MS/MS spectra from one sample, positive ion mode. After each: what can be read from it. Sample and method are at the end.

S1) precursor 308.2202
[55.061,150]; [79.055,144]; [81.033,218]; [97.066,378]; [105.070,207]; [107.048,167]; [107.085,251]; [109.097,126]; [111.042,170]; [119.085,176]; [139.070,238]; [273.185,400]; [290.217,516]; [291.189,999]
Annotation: Best ion formula, uncertain: C18H30NO3+. This scan alone may not settle the call. Much of the strong signal is not assigned to this ion. tR 304 s.

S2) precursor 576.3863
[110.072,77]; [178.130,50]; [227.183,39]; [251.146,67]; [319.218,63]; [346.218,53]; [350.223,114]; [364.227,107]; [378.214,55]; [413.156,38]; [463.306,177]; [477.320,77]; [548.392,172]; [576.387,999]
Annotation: Best ion formula, uncertain: C29H50N7O5+. Likely class: Carboxylic acids and derivatives. Estimated probability 0.61. tR 304 s.
Chance of each structure for C29H49N7O5 [M+H]+: CCC(C)C1NC(=O)C(CC(C)C)NC(=O)C(Cc2cnc[nH]2)NC(=O)C(C(C)C)NC(=O)C(C(C)CC)NC1=O (in silico), p=5% | CCC(C)C1NC(=O)C(Cc2cnc[nH]2)NC(=O)C(C(C)CC)NC(=O)C(C(C)C)NC(=O)C(CC(C)C)NC1=O (in silico), p=5% | none of these, p=90%
Peak assignments: 110.072 C5H8N3+ | 178.130 C5H16N5O2+ | 251.146 C7H19N6O4+ | 346.218 C13H28N7O4+ | 364.227 C13H30N7O5+ | 378.214 C18H28N5O4+ (C11H22N2O lost) | 477.320 C24H41N6O4+ (C5H9NO lost) | 548.392 C28H50N7O4+ (CO lost) | 576.387 C29H50N7O5+ (precursor)

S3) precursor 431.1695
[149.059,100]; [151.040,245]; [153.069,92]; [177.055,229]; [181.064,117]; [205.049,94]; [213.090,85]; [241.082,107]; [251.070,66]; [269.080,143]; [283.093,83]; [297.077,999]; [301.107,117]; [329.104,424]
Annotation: Likely formula C23H26O8 ([M+H]+, ion C23H27O8+). Estimated probability 0.87. tR 305 s.
Chance of each structure for C23H26O8 [M+H]+: COc1cc(C(=O)C(COC(=O)CC(C)C)c2cc(C=O)cc(OC)c2O)ccc1O, p=7% | Tenellic acid C, COc1c(C(CC(C)C)OC(C)=O)ccc(Oc2c(O)cc(C)cc2C=O)c1C(=O)O, p=6% | none of these, p=87%
Peak assignments: 149.059 C9H9O2+ | 151.040 C8H7O3+ | 153.069 C12H9+ | 177.055 C10H9O3+ | 181.064 C13H9O+ | 205.049 C11H9O4+ | 213.090 C14H13O2+ | 251.070 C16H11O3+ (C7H16O5 lost) | 269.080 C16H13O4+ (C7H14O4 lost) | 297.077 C17H13O5+ (C6H14O3 lost) | 301.107 C17H17O5+ (C6H10O3 lost) | 329.104 C18H17O6+ (C5H10O2 lost)

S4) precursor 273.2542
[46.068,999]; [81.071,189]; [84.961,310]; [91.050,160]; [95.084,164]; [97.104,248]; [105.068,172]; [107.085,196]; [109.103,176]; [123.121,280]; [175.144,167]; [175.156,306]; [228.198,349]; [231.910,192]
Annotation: Precursor loses C2H7N to 228.198. tR 306 s.

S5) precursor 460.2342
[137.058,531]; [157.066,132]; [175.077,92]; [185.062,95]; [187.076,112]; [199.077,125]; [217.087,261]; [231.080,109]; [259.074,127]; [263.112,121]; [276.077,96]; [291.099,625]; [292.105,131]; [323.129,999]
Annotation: Likely formula C25H30O7 ([M+NH4]+, ion C25H34NO7+). Much of the strong signal is not assigned to this ion. tR 306 s.

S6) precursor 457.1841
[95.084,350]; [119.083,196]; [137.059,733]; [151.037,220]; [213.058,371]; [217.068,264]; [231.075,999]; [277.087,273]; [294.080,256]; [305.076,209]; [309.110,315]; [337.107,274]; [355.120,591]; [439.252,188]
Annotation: Best ion formula, uncertain: C25H29O8+. This scan alone may not settle the call. tR 307 s.

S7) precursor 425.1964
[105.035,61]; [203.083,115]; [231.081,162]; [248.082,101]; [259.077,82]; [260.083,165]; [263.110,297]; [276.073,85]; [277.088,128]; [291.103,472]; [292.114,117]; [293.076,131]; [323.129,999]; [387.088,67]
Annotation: Likely formula C25H28O6 ([M+H]+, ion C25H29O6+). Estimated probability 0.71. tR 308 s.
Peak assignments: 105.035 C7H5O+ | 231.081 C17H11O+ (C8H18O5 lost) | 277.088 C18H13O3+ (C7H16O3 lost) | 291.103 C19H15O3+ (C6H14O3 lost) | 323.129 C20H19O4+ (C5H10O2 lost)

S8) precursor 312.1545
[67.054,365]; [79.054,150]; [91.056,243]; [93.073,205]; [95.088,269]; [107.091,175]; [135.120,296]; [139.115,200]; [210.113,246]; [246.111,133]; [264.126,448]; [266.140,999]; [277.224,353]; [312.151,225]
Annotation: Low-mass fragments fit 79.054 C6H7+, 67.054 C5H7+. tR 308 s.

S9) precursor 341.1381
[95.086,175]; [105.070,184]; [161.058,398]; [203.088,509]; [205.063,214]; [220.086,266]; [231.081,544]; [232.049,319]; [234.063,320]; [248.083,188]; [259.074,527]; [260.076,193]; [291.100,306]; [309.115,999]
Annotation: Best ion formula, uncertain: C20H21O5+. Estimated probability 0.60. tR 312 s.
Chance of each structure for C20H22O6 [M+H-H2O]+: Dehydrodiconiferyl alcohol, COc1cc(C2Oc3c(OC)cc(C=CCO)cc3C2CO)ccc1O, p=19% | none of these, p=81%
Peak assignments: 95.086 C7H11+ | 105.070 C8H9+ | 231.081 C17H11O+ (C3H10O4 lost) | 259.074 C18H11O2+ (C2H10O3 lost) | 291.100 C19H15O3+ (CH6O2 lost) | 309.115 C19H17O4+ (CH4O lost)

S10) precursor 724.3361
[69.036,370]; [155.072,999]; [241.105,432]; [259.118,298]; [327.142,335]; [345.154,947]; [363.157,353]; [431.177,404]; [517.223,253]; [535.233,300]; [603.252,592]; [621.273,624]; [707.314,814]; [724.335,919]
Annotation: Likely formula C32H50O17 ([M+NH4]+, ion C32H54NO17+). This scan alone may not settle the call. Estimated probability 0.82. tR 313 s.
Chance of each structure for C32H50O17 [M+NH4]+: CC(O)CC(=O)OC(C)CC(=O)OC(C)CC(=O)OC(C)CC(=O)OC(C)CC(=O)OC(C)CC(=O)OC(C)CC(=O)OC(C)CC(=O)O (in silico), p=15% | none of these, p=85%
Peak assignments: 155.072 C8H11O3+ | 241.105 C12H17O5+ | 259.118 C12H19O6+ | 327.142 C16H23O7+ | 345.154 C16H25O8+ | 363.157 C23H23O4+ | 431.177 C16H31O13+ | 603.252 C24H43O17+ (C8H11N lost) | 621.273 C28H45O15+ (C4H9NO2 lost) | 707.314 C32H51O17+ (NH3 lost) | 724.335 C32H54NO17+ (precursor)

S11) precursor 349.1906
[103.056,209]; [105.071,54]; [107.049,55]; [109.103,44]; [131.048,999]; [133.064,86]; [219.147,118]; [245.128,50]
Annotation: [M+H]+ of C22H24N2O2; best candidate, uncertain: O=C(C=Cc1ccccc1)NCCCCNC(=O)C=Cc1ccccc1. Estimated probability 0.62. tR 314 s.
Chance of each structure for C22H24N2O2 [M+H]+: O=C(C=Cc1ccccc1)NCCCCNC(=O)C=Cc1ccccc1, p=62% | 2-ethenyl-N-[4-[(2-ethenylbenzoyl)amino]butyl]benzamide, C=Cc1ccccc1C(=O)NCCCCNC(=O)c1ccccc1C=C, p=3% | none of these, p=35%
Peak assignments: 103.056 C8H7+ | 105.071 C8H9+ | 107.049 C7H7O+ | 131.048 C9H7O+ | 133.064 C9H9O+ | 245.128 C14H17N2O2+ (C8H8 lost)

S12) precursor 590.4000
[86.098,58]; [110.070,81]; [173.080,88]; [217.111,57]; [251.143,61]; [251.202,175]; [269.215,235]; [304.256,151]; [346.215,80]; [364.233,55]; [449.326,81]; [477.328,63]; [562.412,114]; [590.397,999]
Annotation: Likely formula C30H51N7O5 ([M+H]+, ion C30H52N7O5+). This scan alone may not settle the call. Estimated probability 0.70. tR 314 s.
Peak assignments: 86.098 C5H12N+ | 173.080 C8H13O4+ | 251.143 C18H19O+ | 251.202 C16H27O2+ | 346.215 C19H28N3O3+ | 477.328 C27H45N2O5+ (C3H7N5 lost) | 562.412 C29H52N7O4+ (CO lost) | 590.397 C30H52N7O5+ (precursor)

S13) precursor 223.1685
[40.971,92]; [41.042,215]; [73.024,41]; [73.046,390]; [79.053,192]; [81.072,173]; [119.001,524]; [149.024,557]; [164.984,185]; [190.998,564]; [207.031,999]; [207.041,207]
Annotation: Best ion formula, uncertain: C14H23O2+. This scan alone may not settle the call. Much of the strong signal is not assigned to this ion. tR 316 s.

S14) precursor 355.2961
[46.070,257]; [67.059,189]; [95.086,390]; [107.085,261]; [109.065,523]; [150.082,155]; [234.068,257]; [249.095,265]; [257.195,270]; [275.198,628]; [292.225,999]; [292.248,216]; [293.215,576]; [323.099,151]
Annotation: Low-mass fragments fit 95.086 C7H11+. tR 317 s.

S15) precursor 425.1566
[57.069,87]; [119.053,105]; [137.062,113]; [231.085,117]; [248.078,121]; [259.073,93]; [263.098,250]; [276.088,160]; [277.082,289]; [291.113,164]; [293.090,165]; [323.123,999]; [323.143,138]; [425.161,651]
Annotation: Ranked ion formulas (unconfirmed): C20H29N2O4S2+, score 0.11. Low-mass fragments fit 57.069 C4H9+. tR 318 s.

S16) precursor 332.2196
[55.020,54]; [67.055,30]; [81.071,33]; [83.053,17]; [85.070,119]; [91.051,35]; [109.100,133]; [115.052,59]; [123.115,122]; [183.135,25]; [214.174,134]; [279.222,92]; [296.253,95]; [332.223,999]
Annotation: Composition C18H31NNaO3+; not identified further. This ion alone may not settle the call. tR 318 s.

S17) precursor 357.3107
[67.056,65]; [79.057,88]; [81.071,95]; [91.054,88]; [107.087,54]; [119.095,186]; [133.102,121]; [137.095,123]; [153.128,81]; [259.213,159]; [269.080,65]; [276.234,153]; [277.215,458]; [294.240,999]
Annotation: Ranked ion formulas (unconfirmed): C20H41N2O3+, score 0.42. Low-mass fragments fit 153.128 C10H17O+, 91.054 C7H7+, 81.071 C6H9+. tR 318 s.

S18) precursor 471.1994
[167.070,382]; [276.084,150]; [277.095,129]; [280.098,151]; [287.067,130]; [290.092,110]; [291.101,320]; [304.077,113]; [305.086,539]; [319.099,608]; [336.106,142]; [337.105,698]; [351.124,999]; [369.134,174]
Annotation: Best ion formula, uncertain: C26H31O8+. This scan alone may not settle the call. Estimated probability 0.75. tR 318 s.
Peak assignments: 167.070 C9H11O3+ | 291.101 C19H15O3+ (C7H16O5 lost) | 337.105 C20H17O5+ (C6H14O3 lost) | 351.124 C21H19O5+ (C5H12O3 lost) | 369.134 C21H21O6+ (C5H10O2 lost)

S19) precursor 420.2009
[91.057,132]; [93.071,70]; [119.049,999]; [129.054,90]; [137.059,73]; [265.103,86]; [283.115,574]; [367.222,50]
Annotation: Likely formula C22H26O7 ([M+NH4]+, ion C22H30NO7+). Estimated probability 0.89. tR 319 s.
Peak assignments: 93.071 C7H9+ | 119.049 C8H7O+ | 129.054 C6H9O3+ | 137.059 C8H9O2+

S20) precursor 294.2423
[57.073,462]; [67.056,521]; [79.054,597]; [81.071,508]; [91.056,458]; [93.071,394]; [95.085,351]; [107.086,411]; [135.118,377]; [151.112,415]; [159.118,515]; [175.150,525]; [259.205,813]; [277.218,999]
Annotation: Best ion formula, uncertain: C18H32NO2+. Estimated probability 0.87. tR 320 s.
Chance of each structure for C18H28O2 [M+NH4]+: 19 norandrosterone, CC12CCC3C4CCC(O)CC4CCC3C1CCC2=O, p=7% | 17beta-hydroxy-5beta-estran-3-one, CC12CCC3C4CCC(=O)CC4CCC3C1CCC2O, p=5% | none of these, p=88%
Peak assignments: 79.054 C6H7+ | 81.071 C6H9+ | 93.071 C7H9+ | 95.085 C7H11+ (C11H21NO2 lost) | 107.086 C8H11+ (C10H21NO2 lost) | 135.118 C10H15+ (C8H17NO2 lost) | 151.112 C10H15O+ (C8H17NO lost) | 159.118 C12H15+ (C6H17NO2 lost) | 259.205 C18H27O+ (H2O + NH3 lost) | 277.218 C18H29O2+ (NH3 lost)

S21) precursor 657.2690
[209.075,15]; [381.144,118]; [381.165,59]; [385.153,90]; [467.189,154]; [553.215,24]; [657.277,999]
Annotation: Best ion formula, uncertain: C29H46NaO15+. This ion alone may not settle the call. Estimated probability 0.70. tR 320 s.
Peak assignments: 385.153 C18H25O9+ | 657.277 C29H46NaO15+ (precursor)

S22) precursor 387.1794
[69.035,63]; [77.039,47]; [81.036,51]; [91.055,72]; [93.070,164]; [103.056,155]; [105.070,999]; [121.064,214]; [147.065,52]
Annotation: Likely formula C22H26O6 ([M+H]+, ion C22H27O6+). Estimated probability 0.90. tR 322 s.
Chance of each structure for C22H26O6 [M+H]+: Cc1ccc(C2OC3COC(c4ccc(C)cc4)OC3C(C(O)CO)O2)cc1, p=51% | Cc1ccc(C2OCC(C3OC(c4ccc(C)cc4)OC3C(O)CO)O2)cc1, p=5% | Cc1ccc(C2OCC(C(O)C(O)C3COC(c4ccc(C)cc4)O3)O2)cc1, p=4% | none of these, p=40%
Peak assignments: 77.039 C6H5+ | 91.055 C7H7+ | 93.070 C7H9+ | 105.070 C8H9+ | 121.064 C8H9O+ | 147.065 C6H11O4+

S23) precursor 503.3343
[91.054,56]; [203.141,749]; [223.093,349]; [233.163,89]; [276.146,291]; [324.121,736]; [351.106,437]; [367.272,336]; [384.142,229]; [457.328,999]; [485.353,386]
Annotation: Best ion formula, uncertain: C30H47O6+. This scan alone may not settle the call. tR 322 s.

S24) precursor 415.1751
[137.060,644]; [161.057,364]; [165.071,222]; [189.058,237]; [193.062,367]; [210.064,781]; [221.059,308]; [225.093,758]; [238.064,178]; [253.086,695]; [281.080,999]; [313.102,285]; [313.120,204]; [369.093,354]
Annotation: Best ion formula, uncertain: C23H27O7+. Estimated probability 0.60. tR 324 s.
Chance of each structure for C23H26O7 [M+H]+: Cytorhizin C, COCC1OC23Oc4cccc(O)c4C(O)(c4c(O)cc(C)c(c42)OC1(C)C)C3C, p=18% | none of these, p=82%
Peak assignments: 137.060 C8H9O2+ | 165.071 C13H9+ | 221.059 C15H9O2+ (C8H18O5 lost) | 253.086 C16H13O3+ (C7H14O4 lost) | 281.080 C17H13O4+ (C6H14O3 lost) | 313.120 C22H17O2+ (CH10O5 lost)

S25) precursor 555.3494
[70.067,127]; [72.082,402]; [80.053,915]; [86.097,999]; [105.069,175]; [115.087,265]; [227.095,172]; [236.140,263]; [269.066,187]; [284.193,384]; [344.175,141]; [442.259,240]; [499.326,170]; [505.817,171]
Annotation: Low-mass fragments fit 115.087 C5H11N2O+, 86.097 C5H12N+, 72.082 C4H10N+. Commonly read as 86.097 (leucine or isoleucine immonium), though other structures fit. tR 325 s.

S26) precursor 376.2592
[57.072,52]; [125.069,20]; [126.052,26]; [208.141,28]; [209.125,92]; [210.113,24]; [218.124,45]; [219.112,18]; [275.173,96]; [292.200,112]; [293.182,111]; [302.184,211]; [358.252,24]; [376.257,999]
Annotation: [M+H]+ of C21H33N3O3; best candidate, uncertain: CC(C)(C)C(=O)Nc1cc(NC(=O)C(C)(C)C)cc(NC(=O)C(C)(C)C)c1. Likely class: Benzene and substituted derivatives. Estimated probability 0.69. tR 325 s.
Chance of each structure for C21H33N3O3 [M+H]+: CC(C)(C)C(=O)Nc1cc(NC(=O)C(C)(C)C)cc(NC(=O)C(C)(C)C)c1, p=69% | none of these, p=31%
Peak assignments: 210.113 C11H16NO3+ (C10H18N2 lost) | 219.112 C12H15N2O2+ (C9H19NO lost) | 275.173 C16H23N2O2+ (C5H11NO lost) | 292.200 C16H26N3O2+ (C5H8O lost) | 302.184 C17H24N3O2+ (C4H10O lost) | 358.252 C21H32N3O2+ (H2O lost) | 376.257 C21H34N3O3+ (precursor)

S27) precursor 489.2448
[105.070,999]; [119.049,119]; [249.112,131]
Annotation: Ranked ion formulas (unconfirmed): C25H38NaO8+, score 0.10. Low-mass fragments fit 105.070 C8H9+. tR 326 s.

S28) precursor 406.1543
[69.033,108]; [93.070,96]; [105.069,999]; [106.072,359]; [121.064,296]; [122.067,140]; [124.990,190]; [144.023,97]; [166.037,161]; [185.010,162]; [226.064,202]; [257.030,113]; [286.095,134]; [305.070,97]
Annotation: Unassigned. tR 326 s.

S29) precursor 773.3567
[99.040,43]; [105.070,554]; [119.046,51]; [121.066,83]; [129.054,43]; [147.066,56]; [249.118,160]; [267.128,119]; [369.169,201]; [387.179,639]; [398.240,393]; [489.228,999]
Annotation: Low-mass fragments fit 121.066 C8H9O+, 105.070 C8H9+. tR 327 s.

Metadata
Source given for the study: unidentified soil organisms
MS platform: TripleTOF 5600
This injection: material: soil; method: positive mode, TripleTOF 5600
Data set: Nitrogen deposition soil samples
